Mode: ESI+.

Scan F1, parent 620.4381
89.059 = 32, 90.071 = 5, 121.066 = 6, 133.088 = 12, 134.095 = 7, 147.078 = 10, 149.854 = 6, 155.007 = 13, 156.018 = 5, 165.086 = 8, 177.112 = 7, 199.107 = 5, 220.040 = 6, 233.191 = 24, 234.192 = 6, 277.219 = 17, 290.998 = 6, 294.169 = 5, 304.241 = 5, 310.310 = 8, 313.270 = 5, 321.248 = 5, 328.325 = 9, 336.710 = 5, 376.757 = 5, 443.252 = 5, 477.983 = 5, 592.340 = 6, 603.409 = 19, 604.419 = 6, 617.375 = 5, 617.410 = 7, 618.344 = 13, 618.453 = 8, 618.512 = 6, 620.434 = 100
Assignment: Ion formula probably C32H62NO10+. tR 7.9 min.

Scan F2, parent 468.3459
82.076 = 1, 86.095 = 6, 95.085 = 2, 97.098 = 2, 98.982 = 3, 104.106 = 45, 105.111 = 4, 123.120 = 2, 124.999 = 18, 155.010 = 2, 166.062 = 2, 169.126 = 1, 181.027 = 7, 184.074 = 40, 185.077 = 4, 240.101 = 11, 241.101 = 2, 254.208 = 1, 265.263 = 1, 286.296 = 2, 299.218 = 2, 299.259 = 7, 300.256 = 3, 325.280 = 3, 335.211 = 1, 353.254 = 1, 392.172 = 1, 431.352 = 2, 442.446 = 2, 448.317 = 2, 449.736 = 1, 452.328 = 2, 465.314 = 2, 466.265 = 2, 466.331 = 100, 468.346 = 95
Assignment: Composition C23H51NO6P+; not identified further. tR 7.4 min.

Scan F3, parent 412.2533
109.101 = 8 [C8H13+], 119.074 = 6, 126.022 = 31 [C2H8NO3S+], 127.022 = 6 [C6H7OS+], 127.093 = 6, 135.080 = 10 [C9H11O+], 135.117 = 7 [C10H15+], 137.047 = 8, 143.087 = 9 [C11H11+], 147.123 = 11, 161.098 = 6 [C8H17OS+], 161.133 = 7 [C12H17+], 164.151 = 6, 189.126 = 12 [C13H17O+], 189.161 = 8, 191.179 = 6 [C14H23+], 203.175 = 7, 231.178 = 6 [C13H27OS+], 231.207 = 6, 245.230 = 10 [C15H33S+], 259.254 = 9, 262.116 = 8, 269.230 = 19 [C17H33S+], 287.239 = 30, 288.141 = 10, 288.245 = 7, 291.159 = 6 [C17H23O4+], 302.120 = 6, 304.162 = 9, 328.156 = 9 [C16H26NO4S+], 351.171 = 7, 357.287 = 9, 358.268 = 6, 389.230 = 6, 409.797 = 8, 412.253 = 100 [C22H38NO4S+ (precursor)]
Assignment: Ion formula probably C22H38NO4S+. tR 7.7 min.

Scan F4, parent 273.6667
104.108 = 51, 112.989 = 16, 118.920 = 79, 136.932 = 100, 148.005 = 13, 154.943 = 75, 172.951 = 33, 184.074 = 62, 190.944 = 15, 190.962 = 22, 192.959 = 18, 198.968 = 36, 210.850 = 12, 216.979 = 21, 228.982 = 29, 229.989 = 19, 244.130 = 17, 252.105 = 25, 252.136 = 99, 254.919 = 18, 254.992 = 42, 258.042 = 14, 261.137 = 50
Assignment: Likely inorganic or metal-containing ion. tR 8.1 min.

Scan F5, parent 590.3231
86.096 = 7 [C5H12N+], 104.107 = 16 [C5H14NO+], 139.109 = 3 [C7H16NaO+], 146.979 = 5, 159.033 = 3, 159.092 = 5, 184.071 = 8, 220.043 = 5, 227.183 = 4, 233.153 = 3, 251.136 = 3, 264.273 = 6, 265.017 = 3, 306.112 = 4, 313.277 = 6, 329.121 = 3, 365.240 = 4, 488.403 = 4, 498.747 = 4, 510.342 = 4, 521.303 = 4, 522.311 = 4, 525.259 = 5, 531.248 = 51 [C27H41NaO7P+], 532.250 = 19, 533.024 = 4, 540.306 = 17, 541.314 = 5, 562.327 = 4 [C29H50NNaO6P+], 571.448 = 5, 572.320 = 4, 587.345 = 7, 587.399 = 4, 588.356 = 7, 588.780 = 4, 590.323 = 100 [C30H50NNaO7P+ (precursor)]
Assignment: Probably LPC 22:6, C30H50NO7P, as [M+Na]+. tR 7.4 min.

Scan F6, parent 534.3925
81.069 = 2 [C6H9+], 83.087 = 2 [C6H11+], 86.096 = 6 [C5H12N+], 88.039 = 2 [C3H6NO2+], 95.085 = 2 [C7H11+], 104.106 = 44 [C5H14NO+], 119.083 = 3, 124.997 = 7, 138.072 = 2, 184.074 = 31 [C5H15NO4P+], 185.080 = 7, 215.177 = 2, 217.145 = 3, 241.083 = 2 [C8H18O6P+], 249.188 = 2, 277.213 = 3, 278.217 = 2, 326.948 = 2, 327.230 = 2 [C15H36O5P+], 339.212 = 3, 365.313 = 2, 391.323 = 8 [C25H43O3+], 392.324 = 3, 423.201 = 2, 425.307 = 2, 477.233 = 2, 484.869 = 2, 490.260 = 2, 490.302 = 3, 516.392 = 3, 517.391 = 3, 528.769 = 2, 531.367 = 15, 532.367 = 7, 532.791 = 2, 534.393 = 100 [C28H57NO6P+ (precursor)]
Assignment: A weak lead: LPC O-20:2, C28H56NO6P, [M+H]+. tR 8.3 min.

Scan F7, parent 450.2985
97.101 = 2, 125.000 = 2, 126.022 = 2, 137.131 = 1, 142.030 = 3, 151.149 = 2, 155.011 = 2, 165.162 = 2, 173.023 = 3, 173.049 = 1, 175.143 = 1, 184.074 = 2, 198.014 = 1, 211.246 = 1, 216.068 = 4, 239.238 = 2, 240.026 = 1, 248.241 = 2, 265.179 = 1, 277.335 = 1, 278.286 = 39 [C19H36N+], 279.289 = 9, 282.281 = 15 [C18H36NO+], 296.299 = 8, 297.295 = 3, 298.308 = 2, 313.276 = 100 [C19H37O3+], 376.258 = 2, 393.235 = 3, 432.292 = 7, 433.288 = 3, 436.210 = 1, 436.229 = 1, 436.283 = 19 [C21H43NO6P+], 448.311 = 2, 450.300 = 73 [C22H45NO6P+ (precursor)]
Assignment: Ion formula probably C22H45NO6P+. This scan alone may not settle the call. tR 7.6 min.

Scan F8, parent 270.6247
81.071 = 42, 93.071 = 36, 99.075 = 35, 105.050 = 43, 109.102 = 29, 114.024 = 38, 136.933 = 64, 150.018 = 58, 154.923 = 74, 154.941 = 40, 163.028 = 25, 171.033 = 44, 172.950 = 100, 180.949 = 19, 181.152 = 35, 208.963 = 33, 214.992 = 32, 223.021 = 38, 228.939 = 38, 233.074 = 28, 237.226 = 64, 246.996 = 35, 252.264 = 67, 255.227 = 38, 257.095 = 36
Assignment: Likely inorganic or metal-containing ion. This scan alone may not settle the call. tR 7.3 min.

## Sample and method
Species: Mus musculus
Mass spectrometer: maXis
Study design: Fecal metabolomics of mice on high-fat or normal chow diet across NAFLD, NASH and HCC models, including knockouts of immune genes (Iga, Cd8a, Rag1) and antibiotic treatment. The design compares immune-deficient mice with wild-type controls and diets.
This injection: time: 11 months; strain: C57Bl/6; extract: ethanol-water (9:1); antibiotics: none; material: feces; health: obese no IgA; genotype: Iga knockout; method: reverse phase C18, ESI positive, maXis Impact HD; treatment: high-fat diet
Dataset: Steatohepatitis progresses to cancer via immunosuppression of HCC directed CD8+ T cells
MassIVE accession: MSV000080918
